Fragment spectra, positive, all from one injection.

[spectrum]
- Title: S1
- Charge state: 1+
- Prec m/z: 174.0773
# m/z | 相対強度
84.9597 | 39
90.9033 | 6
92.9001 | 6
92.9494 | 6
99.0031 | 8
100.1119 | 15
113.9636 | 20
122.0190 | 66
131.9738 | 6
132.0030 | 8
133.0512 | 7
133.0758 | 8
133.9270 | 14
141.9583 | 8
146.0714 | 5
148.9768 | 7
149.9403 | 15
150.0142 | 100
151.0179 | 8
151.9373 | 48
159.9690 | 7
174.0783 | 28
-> Not annotated. RT = 6.7 min

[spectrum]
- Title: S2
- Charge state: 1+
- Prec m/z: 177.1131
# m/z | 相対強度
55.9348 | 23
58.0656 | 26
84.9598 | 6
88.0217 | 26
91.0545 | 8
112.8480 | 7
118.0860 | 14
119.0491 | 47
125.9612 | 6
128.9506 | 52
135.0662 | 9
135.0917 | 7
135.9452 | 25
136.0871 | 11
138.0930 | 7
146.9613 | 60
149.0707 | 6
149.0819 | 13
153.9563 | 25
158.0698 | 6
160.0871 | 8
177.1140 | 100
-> Tentative composition C9H13N4+. This spectrum alone may not be enough to confirm it. RT = 7.1 min

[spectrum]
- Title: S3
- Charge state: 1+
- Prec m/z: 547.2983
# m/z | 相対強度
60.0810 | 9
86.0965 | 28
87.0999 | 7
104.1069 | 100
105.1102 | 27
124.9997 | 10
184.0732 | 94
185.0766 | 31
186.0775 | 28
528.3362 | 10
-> Unassigned. RT = 7.1 min

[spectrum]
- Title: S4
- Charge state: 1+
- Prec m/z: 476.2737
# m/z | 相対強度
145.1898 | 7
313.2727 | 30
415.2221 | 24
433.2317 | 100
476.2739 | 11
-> Tentatively the lipid LPE 16:0 (C21H44NO7P, [M+Na]+). RT = 7.3 min.
Peak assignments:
- 476.2739 = C21H44NNaO7P+ precursor
- 433.2317 = C19H39NaO7P+ (loss of C2H5N)
- 415.2221 = C19H37NaO6P+ (loss of C2H7NO)
- 313.2727 = C19H37O3+

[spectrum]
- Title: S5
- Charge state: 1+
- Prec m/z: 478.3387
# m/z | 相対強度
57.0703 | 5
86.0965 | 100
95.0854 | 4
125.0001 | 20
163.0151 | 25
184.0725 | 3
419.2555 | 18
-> Not annotated. RT = 7.3 min

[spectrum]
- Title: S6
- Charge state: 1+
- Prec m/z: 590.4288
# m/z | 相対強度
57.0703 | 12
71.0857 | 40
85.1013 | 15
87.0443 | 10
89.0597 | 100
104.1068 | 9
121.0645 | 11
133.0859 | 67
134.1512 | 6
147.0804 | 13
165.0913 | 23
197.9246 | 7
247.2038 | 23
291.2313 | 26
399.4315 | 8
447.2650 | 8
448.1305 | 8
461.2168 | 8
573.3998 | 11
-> [M+NH4]+ of C31H56O9; a weak lead is CCCCCCCCCc1ccc(OCCOCCOCCOCCOCCOCCOCCOCCO)cc1 or something close to it. Likely class: Phenol ethers. RT = 7.9 min.
Structure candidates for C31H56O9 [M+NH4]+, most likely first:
- 0.42 CCCCCCCCCc1ccc(OCCOCCOCCOCCOCCOCCOCCOCCO)cc1
- 0.07 CCCCCCC(C)(C)c1ccc(OCCOCCOCCOCCOCCOCCOCCOCCO)cc1
- 0.03 CCC(C)CCC(CC)c1ccc(OCCOCCOCCOCCOCCOCCOCCOCCO)cc1
- 0.48 other
Peak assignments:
- 573.3998 = C31H57O9+ (loss of NH3)
- 291.2313 = C19H31O2+
- 165.0913 = C10H13O2+
- 147.0804 = C10H11O+
- 121.0645 = C8H9O+
- 87.0443 = C4H7O2+
- 85.1013 = C6H13+
- 71.0857 = C5H11+
- 57.0703 = C4H9+

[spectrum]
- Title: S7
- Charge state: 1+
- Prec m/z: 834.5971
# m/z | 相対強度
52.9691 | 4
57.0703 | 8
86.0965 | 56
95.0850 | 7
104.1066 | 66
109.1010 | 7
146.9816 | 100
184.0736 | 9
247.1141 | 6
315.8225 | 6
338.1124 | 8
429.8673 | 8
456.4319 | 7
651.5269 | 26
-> Tentative composition C46H86NNaO8P+. RT = 7.9 min.
Peak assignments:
- 338.1124 = C14H22NNaO5P+
- 146.9816 = C2H5NaO4P+
- 109.1010 = C8H13+
- 104.1066 = C5H14NO+
- 95.0850 = C7H11+
- 86.0965 = C5H12N+
- 57.0703 = C4H9+

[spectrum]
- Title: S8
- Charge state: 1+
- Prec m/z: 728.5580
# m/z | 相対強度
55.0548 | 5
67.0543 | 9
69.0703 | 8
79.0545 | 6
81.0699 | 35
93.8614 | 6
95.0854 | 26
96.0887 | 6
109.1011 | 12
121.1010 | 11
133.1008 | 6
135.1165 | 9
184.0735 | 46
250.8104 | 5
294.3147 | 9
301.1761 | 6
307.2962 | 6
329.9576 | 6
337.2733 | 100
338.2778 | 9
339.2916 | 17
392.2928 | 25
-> Likely formula C41H78NO7P ([M+H]+, ion C41H79NO7P+). RT = 8.6 min.
Peak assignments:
- 392.2928 = C20H43NO4P+
- 339.2916 = C24H37N+•
- 337.2733 = C21H37O3+
- 294.3147 = C20H40N+
- 184.0735 = C5H15NO4P+
- 135.1165 = C10H15+
- 133.1008 = C10H13+
- 121.1010 = C9H13+
- 109.1011 = C8H13+
- 95.0854 = C7H11+
- 81.0699 = C6H9+
- 79.0545 = C6H7+
- 69.0703 = C5H9+
- 67.0543 = C5H7+
- 55.0548 = C4H7+

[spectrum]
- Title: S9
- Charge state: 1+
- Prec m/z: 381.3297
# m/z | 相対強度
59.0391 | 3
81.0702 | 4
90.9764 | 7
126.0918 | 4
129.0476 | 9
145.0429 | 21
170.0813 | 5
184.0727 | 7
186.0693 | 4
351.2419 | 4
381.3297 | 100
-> No annotation. RT = 8.7 min

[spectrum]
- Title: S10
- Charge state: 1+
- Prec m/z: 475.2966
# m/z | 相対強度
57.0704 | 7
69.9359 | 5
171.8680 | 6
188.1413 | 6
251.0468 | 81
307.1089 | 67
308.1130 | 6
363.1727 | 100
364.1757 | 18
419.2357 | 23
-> Likely formula C28H43O4P ([M+H]+, ion C28H44O4P+). Likely class: Organic phosphoric acids and derivatives. RT = 9.0 min.
Structure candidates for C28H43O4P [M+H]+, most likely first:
- 0.30 bis(2,4-ditert-butylphenyl) hydrogen phosphate, CC(C)(C)c1ccc(OP(=O)(O)Oc2ccc(C(C)(C)C)cc2C(C)(C)C)c(C(C)(C)C)c1
- 0.07 bis(2,6-ditert-butylphenyl) hydrogen phosphate, CC(C)(C)c1cccc(C(C)(C)C)c1OP(=O)(O)Oc1c(C(C)(C)C)cccc1C(C)(C)C
- 0.04 CC(C)(C)CC(C)(C)c1ccc(OP(=O)(O)Oc2ccc(C(C)(C)CC(C)(C)C)cc2)cc1
- 0.03 bis(3,5-ditert-butylphenyl) hydrogen phosphate, CC(C)(C)c1cc(OP(=O)(O)Oc2cc(C(C)(C)C)cc(C(C)(C)C)c2)cc(C(C)(C)C)c1
- 0.56 other
Peak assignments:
- 419.2357 = C24H36O4P+ (loss of C4H8)
- 363.1727 = C20H28O4P+
- 307.1089 = C16H20O4P+
- 251.0468 = C12H12O4P+
- 57.0704 = C4H9+

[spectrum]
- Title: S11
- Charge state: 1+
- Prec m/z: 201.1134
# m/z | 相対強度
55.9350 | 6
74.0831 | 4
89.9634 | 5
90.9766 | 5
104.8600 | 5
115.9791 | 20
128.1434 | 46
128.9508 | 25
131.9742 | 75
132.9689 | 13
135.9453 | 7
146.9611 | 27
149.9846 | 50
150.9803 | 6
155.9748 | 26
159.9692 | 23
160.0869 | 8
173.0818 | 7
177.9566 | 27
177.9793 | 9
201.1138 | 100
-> Not annotated. RT = 9.3 min

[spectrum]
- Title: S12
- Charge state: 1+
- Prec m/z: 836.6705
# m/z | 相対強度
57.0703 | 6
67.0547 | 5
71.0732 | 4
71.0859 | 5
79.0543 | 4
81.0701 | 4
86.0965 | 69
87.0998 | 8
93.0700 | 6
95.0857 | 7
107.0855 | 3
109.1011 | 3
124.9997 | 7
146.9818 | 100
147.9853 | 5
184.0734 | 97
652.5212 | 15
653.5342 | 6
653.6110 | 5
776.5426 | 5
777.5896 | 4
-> The ion is C47H93N2NaO6P+. Likely class: Sphingolipids. The selected precursor is its M+1 isotope peak. RT = 9.4 min

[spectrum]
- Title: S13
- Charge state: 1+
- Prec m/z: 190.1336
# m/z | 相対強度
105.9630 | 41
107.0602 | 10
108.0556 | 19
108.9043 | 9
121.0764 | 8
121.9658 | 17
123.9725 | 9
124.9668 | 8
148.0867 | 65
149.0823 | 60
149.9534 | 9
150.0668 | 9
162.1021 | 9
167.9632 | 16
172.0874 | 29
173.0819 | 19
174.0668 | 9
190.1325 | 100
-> Tentative composition C11H16N3+. This spectrum alone may not be enough to confirm it. RT = 9.5 min

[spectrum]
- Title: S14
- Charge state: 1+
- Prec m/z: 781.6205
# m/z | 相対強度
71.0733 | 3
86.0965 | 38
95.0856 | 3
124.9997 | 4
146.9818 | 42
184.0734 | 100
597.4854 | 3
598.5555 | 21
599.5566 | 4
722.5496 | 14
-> Neutral losses: C3H9N to 722.5496. RT = 9.6 min

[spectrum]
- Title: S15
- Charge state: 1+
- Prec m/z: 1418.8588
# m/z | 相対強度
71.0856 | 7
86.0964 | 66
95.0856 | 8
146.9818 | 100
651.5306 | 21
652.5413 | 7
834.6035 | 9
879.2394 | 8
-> Not annotated. RT = 9.8 min

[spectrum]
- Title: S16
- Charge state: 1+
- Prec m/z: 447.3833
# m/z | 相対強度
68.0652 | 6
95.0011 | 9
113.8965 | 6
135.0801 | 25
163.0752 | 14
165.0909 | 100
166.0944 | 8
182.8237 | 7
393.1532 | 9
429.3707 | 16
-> Likely formula C29H50O3 ([M+H]+, ion C29H51O3+). RT = 11.0 min.
Structure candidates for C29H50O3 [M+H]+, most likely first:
- 0.50 Tocopherylquinone, CC1=C(C)C(=O)C(CCC(C)(O)CCCC(C)CCCC(C)CCCC(C)C)=C(C)C1=O
- 0.06 CC1=C(C)C(=O)C2(CCC(C)CCCC(C)CCCC(C)CCCC(C)C)OC2(C)C1=O
- 0.06 CC1=C(C)C2=C(CCC(C)(CCCC(C)CCCC(C)CCCC(C)C)O2)C(C)(O)C1=O
- 0.05 Cc1c(O)c(C)c2c(c1CO)OC(C)(CCCC(C)CCCC(C)CCCC(C)C)CC2
- 0.04 CC1=C(C)C(C)(O)C(=O)C2=C1OC(C)(CCCC(C)CCCC(C)CCCC(C)C)CC2
- 0.29 other
Peak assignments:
- 165.0909 = C10H13O2+
- 163.0752 = C10H11O2+
- 135.0801 = C9H11O+

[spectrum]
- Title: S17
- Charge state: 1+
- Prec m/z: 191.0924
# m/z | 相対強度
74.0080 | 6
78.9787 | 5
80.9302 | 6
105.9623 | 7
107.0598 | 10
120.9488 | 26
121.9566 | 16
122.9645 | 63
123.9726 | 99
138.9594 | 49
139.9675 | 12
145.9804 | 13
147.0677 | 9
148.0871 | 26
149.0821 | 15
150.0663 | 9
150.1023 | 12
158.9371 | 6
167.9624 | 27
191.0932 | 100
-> Tentative composition C9H11N4O+. May be an in-source fragment. Some main peaks are unassigned, so the spectrum may be mixed. RT = 12.7 min

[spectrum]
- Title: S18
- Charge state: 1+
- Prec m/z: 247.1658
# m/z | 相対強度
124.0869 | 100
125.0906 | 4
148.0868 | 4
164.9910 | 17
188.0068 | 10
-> Tentative composition C12H19N6+. RT = 12.8 min.
Peak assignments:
- 124.0869 = C6H10N3+

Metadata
Species: Homo sapiens
Acquired on: Q Exactive
Preparation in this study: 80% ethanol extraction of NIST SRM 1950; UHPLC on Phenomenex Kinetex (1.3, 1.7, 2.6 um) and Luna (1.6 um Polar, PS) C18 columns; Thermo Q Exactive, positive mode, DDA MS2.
Sample metadata: extract: 80% ethanol; dose: dilution factor 5; method: Kinetex 1.7 um C18; material: serum (NIST SRM 1950)
Study: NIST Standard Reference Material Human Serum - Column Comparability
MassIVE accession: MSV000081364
